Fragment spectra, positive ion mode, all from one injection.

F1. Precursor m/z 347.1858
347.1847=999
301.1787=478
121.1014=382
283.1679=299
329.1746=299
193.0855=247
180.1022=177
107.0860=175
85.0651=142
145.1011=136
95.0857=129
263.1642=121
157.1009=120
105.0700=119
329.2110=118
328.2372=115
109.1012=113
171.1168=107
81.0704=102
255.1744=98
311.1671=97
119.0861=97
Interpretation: Composition C20H27O5+; not identified further. (p = 0.98). Retention 267 s.
Peak assignments: 347.1847 C20H27O5+ precursor; 329.1746 C20H25O4+ (H2O lost); 263.1642 C16H23O3+ (C4H4O2 lost); 255.1744 C18H23O+ (C2H4O4 lost); 193.0855 C11H13O3+; 171.1168 C13H15+; 157.1009 C12H13+; 145.1011 C11H13+; 121.1014 C9H13+; 119.0861 C9H11+; 109.1012 C8H13+; 107.0860 C8H11+; 105.0700 C8H9+; 95.0857 C7H11+; 85.0651 C5H9O+; 81.0704 C6H9+

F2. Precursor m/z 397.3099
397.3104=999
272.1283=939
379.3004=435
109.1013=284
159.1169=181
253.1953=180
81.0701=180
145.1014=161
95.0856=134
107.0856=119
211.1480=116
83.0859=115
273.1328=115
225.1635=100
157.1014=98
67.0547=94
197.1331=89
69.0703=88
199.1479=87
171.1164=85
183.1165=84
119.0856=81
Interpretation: Composition C27H41O2+; not identified further. Class: Steroids and steroid derivatives. (p = 1.00). Retention 269 s.
Peak assignments: 397.3104 C27H41O2+ precursor; 379.3004 C27H39O+ (H2O lost); 253.1953 C19H25+; 225.1635 C17H21+; 211.1480 C16H19+; 199.1479 C15H19+; 197.1331 C15H17+; 183.1165 C14H15+; 171.1164 C13H15+; 159.1169 C12H15+; 157.1014 C12H13+; 145.1014 C11H13+; 119.0856 C9H11+; 109.1013 C8H13+; 107.0856 C8H11+; 95.0856 C7H11+; 83.0859 C6H11+; 81.0701 C6H9+; 69.0703 C5H9+; 67.0547 C5H7+

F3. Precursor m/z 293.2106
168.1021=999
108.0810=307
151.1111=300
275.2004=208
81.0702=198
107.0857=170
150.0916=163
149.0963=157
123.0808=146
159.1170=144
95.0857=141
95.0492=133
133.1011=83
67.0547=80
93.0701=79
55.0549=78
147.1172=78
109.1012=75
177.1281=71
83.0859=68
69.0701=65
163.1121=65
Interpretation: Composition C18H29O3+; not identified further. Class: Fatty Acyls. (p = 1.00). Retention 270 s.
Peak assignments: 275.2004 C18H27O2+ (H2O lost); 177.1281 C12H17O+; 163.1121 C11H15O+; 159.1170 C12H15+; 151.1111 C10H15O+; 149.0963 C10H13O+; 147.1172 C11H15+; 133.1011 C10H13+; 123.0808 C8H11O+; 109.1012 C8H13+; 107.0857 C8H11+; 95.0857 C7H11+; 95.0492 C6H7O+; 93.0701 C7H9+; 83.0859 C6H11+; 81.0702 C6H9+; 69.0701 C5H9+; 67.0547 C5H7+; 55.0549 C4H7+

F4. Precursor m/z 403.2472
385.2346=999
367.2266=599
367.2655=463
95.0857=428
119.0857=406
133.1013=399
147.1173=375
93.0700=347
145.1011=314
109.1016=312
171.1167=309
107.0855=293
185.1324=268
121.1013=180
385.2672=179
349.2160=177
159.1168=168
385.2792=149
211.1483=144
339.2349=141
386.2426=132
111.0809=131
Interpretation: Mass differences fit 2 H2O to 367.2266, 3 H2O to 349.2160. Small ions: 171.1167 C13H15+, 159.1168 C12H15+, 147.1173 C11H15+, 145.1011 C11H13+, 133.1013 C10H13+, 121.1013 C9H13+, 119.0857 C9H11+, 111.0809 C7H11O+, 109.1016 C8H13+, 107.0855 C8H11+, 95.0857 C7H11+, 93.0700 C7H9+. Retention 272 s.

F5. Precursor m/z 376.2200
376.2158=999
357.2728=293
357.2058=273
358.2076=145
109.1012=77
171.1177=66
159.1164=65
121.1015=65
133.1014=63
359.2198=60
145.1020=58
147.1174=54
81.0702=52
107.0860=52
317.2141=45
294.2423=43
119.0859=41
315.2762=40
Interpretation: Small ions: 171.1177 C13H15+, 159.1164 C12H15+, 147.1174 C11H15+, 145.1020 C11H13+, 133.1014 C10H13+, 121.1015 C9H13+, 119.0859 C9H11+, 109.1012 C8H13+, 107.0860 C8H11+, 81.0702 C6H9+. Retention 272 s.

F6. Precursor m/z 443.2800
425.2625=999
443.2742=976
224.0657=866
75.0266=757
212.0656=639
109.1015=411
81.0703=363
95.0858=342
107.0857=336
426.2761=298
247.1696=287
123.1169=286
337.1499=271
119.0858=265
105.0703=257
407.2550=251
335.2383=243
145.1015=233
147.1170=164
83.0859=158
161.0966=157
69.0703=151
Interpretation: Small ions: 147.1170 C11H15+, 145.1015 C11H13+, 123.1169 C9H15+, 119.0858 C9H11+, 109.1015 C8H13+, 107.0857 C8H11+, 105.0703 C8H9+, 95.0858 C7H11+, 83.0859 C6H11+, 81.0703 C6H9+, 69.0703 C5H9+. Retention 274 s.

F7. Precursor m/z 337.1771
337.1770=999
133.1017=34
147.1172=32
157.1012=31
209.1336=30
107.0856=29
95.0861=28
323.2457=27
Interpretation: Tentative composition C20H26NaO3+. (p = 0.65). Retention 276 s.
Peak assignments: 337.1770 C20H26NaO3+ precursor; 209.1336 C16H17+; 157.1012 C12H13+; 147.1172 C11H15+; 133.1017 C10H13+; 107.0856 C8H11+; 95.0861 C7H11+

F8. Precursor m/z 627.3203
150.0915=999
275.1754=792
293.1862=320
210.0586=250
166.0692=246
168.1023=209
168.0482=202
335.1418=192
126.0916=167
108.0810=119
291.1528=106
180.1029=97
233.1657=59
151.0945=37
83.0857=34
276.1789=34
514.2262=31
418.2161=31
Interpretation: Ion C33H47N4O6S+, likely [M+H]+ of C33H46N4O6S; structure open. (p = 0.81). Retention 278 s.
Peak assignments: 335.1418 C17H23N2O3S+; 293.1862 C16H25N2O3+; 291.1528 C16H23N2OS+; 275.1754 C16H23N2O2+; 233.1657 C14H21N2O+; 210.0586 C10H12NO2S+; 180.1029 C10H14NO2+; 168.1023 C9H14NO2+; 168.0482 C8H10NOS+; 166.0692 C9H12NS+; 150.0915 C9H12NO+; 126.0916 C7H12NO+; 108.0810 C7H10N+

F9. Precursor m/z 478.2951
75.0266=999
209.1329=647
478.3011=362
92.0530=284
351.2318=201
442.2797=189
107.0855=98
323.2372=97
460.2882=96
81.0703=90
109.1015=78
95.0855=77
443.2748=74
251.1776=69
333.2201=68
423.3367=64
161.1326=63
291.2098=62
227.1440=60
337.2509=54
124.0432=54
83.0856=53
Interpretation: Small ions: 161.1326 C12H17+, 109.1015 C8H13+, 107.0855 C8H11+, 95.0855 C7H11+, 83.0856 C6H11+, 81.0703 C6H9+. Retention 279 s.

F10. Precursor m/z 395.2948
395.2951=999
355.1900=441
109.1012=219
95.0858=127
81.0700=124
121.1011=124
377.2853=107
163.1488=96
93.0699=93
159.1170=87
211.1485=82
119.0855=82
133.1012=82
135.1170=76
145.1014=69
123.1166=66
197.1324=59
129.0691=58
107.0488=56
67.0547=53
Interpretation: Composition C27H39O2+; not identified further. A better scan would help confirm this. (p = 0.90). Retention 281 s.
Ranked candidates: Calcipotriol, C=C1C(=CC=C2CCCC3(C)C2CCC3C(C)C=CC(O)C2CC2)CC(O)CC1O as [M+H-H2O]+ (26%); C=C1CCC(O)CC1=CC=C1CCCC2(C)C(C(C)CC#CC(C)(C)O)=CCC12 as [M+H]+ (7%); not listed (67%)
Peak assignments: 395.2951 C27H39O2+ precursor; 377.2853 C27H37O+ (H2O lost); 211.1485 C16H19+; 197.1324 C15H17+; 163.1488 C12H19+; 159.1170 C12H15+; 145.1014 C11H13+; 135.1170 C10H15+; 133.1012 C10H13+; 129.0691 C10H9+; 123.1166 C9H15+; 121.1011 C9H13+; 119.0855 C9H11+; 109.1012 C8H13+; 107.0488 C7H7O+; 95.0858 C7H11+; 93.0699 C7H9+; 81.0700 C6H9+; 67.0547 C5H7+

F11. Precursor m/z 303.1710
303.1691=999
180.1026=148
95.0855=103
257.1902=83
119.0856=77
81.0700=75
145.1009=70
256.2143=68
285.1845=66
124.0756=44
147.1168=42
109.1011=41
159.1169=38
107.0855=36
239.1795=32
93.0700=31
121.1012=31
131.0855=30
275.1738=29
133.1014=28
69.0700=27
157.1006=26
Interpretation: Tentative composition C17H23N2O3+. A better scan would help confirm this. (p = 0.66). Retention 282 s.
Peak assignments: 303.1691 C17H23N2O3+ precursor; 180.1026 C10H14NO2+; 159.1169 C12H15+; 157.1006 C12H13+; 147.1168 C11H15+; 145.1009 C11H13+; 133.1014 C10H13+; 131.0855 C10H11+; 124.0756 C7H10NO+; 121.1012 C9H13+; 119.0856 C9H11+; 109.1011 C8H13+; 107.0855 C8H11+; 95.0855 C7H11+; 93.0700 C7H9+; 81.0700 C6H9+; 69.0700 C5H9+

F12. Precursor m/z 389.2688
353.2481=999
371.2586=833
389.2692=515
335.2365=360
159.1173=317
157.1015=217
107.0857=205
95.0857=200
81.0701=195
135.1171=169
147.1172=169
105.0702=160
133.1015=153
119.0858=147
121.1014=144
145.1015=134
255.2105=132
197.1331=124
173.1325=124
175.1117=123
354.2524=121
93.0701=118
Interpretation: [M+H-2H2O]+ of C24H40O6; probably CC(CCC(=O)O)C1CCC2C3C(O)C(O)C4CC(O)CCC4(C)C3CC(O)C12C or a near isomer. Class: Steroids and steroid derivatives. (p = 0.81). Retention 284 s.
Ranked candidates: 3beta,7alpha,12alpha-Trihydroxychol-5-en-24-oic Acid, CC(CCC(=O)O)C1CCC2C3C(O)C=C4CC(O)CCC4(C)C3CC(O)C12C as [M+H-H2O]+ (11%); CC(CCC(=O)O)C1CCC2C3C(O)C(O)C4CC(O)CCC4(C)C3CC(O)C12C as [M+H-2H2O]+ (5%); CC(CCC(=O)O)C1CCC2C3C(=O)C(O)C4CC(O)CCC4(C)C3CCC12C as [M+H-H2O]+ (4%); not listed (80%)
Peak assignments: 389.2692 C24H37O4+ precursor; 371.2586 C24H35O3+ (H2O lost); 353.2481 C24H33O2+ (2 H2O lost); 335.2365 C24H31O+ (3 H2O lost); 255.2105 C19H27+; 197.1331 C15H17+; 175.1117 C12H15O+; 173.1325 C13H17+; 159.1173 C12H15+; 157.1015 C12H13+; 147.1172 C11H15+; 145.1015 C11H13+; 135.1171 C10H15+; 133.1015 C10H13+; 121.1014 C9H13+; 119.0858 C9H11+; 107.0857 C8H11+; 105.0702 C8H9+; 95.0857 C7H11+; 93.0701 C7H9+; 81.0701 C6H9+

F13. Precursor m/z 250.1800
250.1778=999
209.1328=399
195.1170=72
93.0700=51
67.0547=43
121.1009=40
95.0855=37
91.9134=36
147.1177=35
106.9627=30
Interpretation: Small ions: 147.1177 C11H15+, 121.1009 C9H13+, 95.0855 C7H11+, 93.0700 C7H9+, 67.0547 C5H7+. Retention 285 s.

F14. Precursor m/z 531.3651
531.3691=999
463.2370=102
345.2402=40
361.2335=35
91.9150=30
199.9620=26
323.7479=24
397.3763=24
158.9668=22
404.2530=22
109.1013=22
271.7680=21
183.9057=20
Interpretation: Tentative composition C30H52NaO6+. Retention 285 s.

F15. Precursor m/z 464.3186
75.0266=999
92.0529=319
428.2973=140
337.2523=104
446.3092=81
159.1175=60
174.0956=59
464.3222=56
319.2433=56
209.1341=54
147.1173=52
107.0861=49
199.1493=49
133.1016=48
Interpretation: Tentatively CSCCNC(=O)CCC(C)C1CCC2C3C(O)CC4CC(O)CCC4(C)C3CC(O)C12C (C27H47NO4S, [M+H-H2O]+). Class: Steroids and steroid derivatives. (p = 0.57). Retention 285 s.
Ranked candidates for C27H47NO4S [M+H-H2O]+: CSCCNC(=O)CCC(C)C1CCC2C3C(O)CC4CC(O)CCC4(C)C3CC(O)C12C (57%); CSCCNC(=O)CCC(C)C1CCC2C3C(O)C(O)C4CC(O)CCC4(C)C3CCC12C (9%); not listed (34%)
Peak assignments: 464.3222 C27H46NO3S+ precursor; 446.3092 C27H44NO2S+ (H2O lost); 428.2973 C27H42NOS+ (2 H2O lost); 337.2523 C24H33O+; 319.2433 C24H31+; 199.1493 C15H19+; 174.0956 C8H16NOS+; 159.1175 C12H15+; 147.1173 C11H15+; 133.1016 C10H13+; 107.0861 C8H11+; 92.0529 C3H10NS+; 75.0266 C3H7S+

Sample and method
Sample origin: Rattus norvegicus
Mass spectrometer: Q Exactive
Preparation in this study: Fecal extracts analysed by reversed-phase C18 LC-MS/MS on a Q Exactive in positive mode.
Sample: treatment: prebiotic diet; setting: normal light-dark cycle; material: feces
Data set: ONR Primary - Rat - fecal
Accession: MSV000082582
